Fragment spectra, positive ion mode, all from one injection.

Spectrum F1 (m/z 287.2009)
strong (>30%): 287.201 [C19H27O2+ (precursor)]
medium (5-30%): 191.144 [C13H19O+] 95.085 [C7H11+] 123.080 [C8H11O+] 189.127 [C13H17O+] 93.070 [C7H9+] 269.190 [C19H25O+] 188.814 185.133 [C14H17+] 111.118 [C8H15+]
Interpretation: Tentatively androst-5-ene-3,17-dione, CC12CCC3C(CC=C4CC(=O)CCC43C)C1CCC2=O (C19H26O2, [M+H]+). Retention time: 651 s.
Structure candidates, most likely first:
- androst-5-ene-3,17-dione, CC12CCC3C(CC=C4CC(=O)CCC43C)C1CCC2=O as [M+H]+, p=67%
- CC1CC2=CC(=O)CCC2C2CCC3(C)C(=CCC3O)C12 as [M+H]+, p=4%
- 11beta,17beta-dihydroxyandrost-4-ene-3-one, CC12CCC(=O)C=C1CCC1C2C(O)CC2(C)C(O)CCC12 as [M+H-H2O]+, p=3%
- other, p=26%

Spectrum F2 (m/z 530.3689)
strong (>30%): 117.055 [C5H9O3+]
medium (5-30%): 291.232 [C19H31O2+] 247.206 [C17H27O+] 165.091 [C10H13O2+] 121.065 [C8H9O+] 530.367 [C28H52NO8+ (precursor)] 161.081 [C7H13O4+] 85.101 [C6H13+]
weak (<5%): 87.044 147.080 209.117 89.060 149.096 133.086 335.257 93.071 131.071 387.199 107.086 91.054 133.102 191.107
Interpretation: Tentatively CCCCCCCCCc1ccc(OCCOCCOCCOCCOCCOCC(=O)OC)cc1 or a related isomer (C28H48O8, [M+NH4]+). Retention time: 650 s.
Structure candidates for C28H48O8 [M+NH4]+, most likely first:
- CCCCCCCCCc1ccc(OCCOCCOCCOCCOCCOCC(=O)OC)cc1, p=27%
- CCCCCCC(C)(C)c1ccc(OCCOCCOCCOCCOCCOCC(=O)OC)cc1 (in silico), p=9%
- other, p=64%

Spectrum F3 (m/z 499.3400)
strong (>30%): 131.107 [C7H15O2+] 229.084 [C7H18O6P+]
medium (5-30%): 369.241 [C17H38O6P+] 139.016 [C3H8O4P+] 98.984 [H4O4P+]
weak (<5%): 85.101 [C6H13+] 313.936 197.058 313.972 229.062 272.745 95.086 89.059 313.890 250.027 328.845 272.773 121.101 213.980 159.117
Interpretation: Tentative composition C24H52O8P+. Class: Organic phosphoric acids and derivatives. Retention time: 649 s.

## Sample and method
Source given for the study: Ocean Environmental Samples
MS platform: Q Exactive
Study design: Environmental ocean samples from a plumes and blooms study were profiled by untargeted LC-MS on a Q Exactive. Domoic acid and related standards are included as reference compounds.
Sample: method: Q Exactive LC-MS
Dataset: 220420 PlumesBlooms EnvMetabOrbi
MassIVE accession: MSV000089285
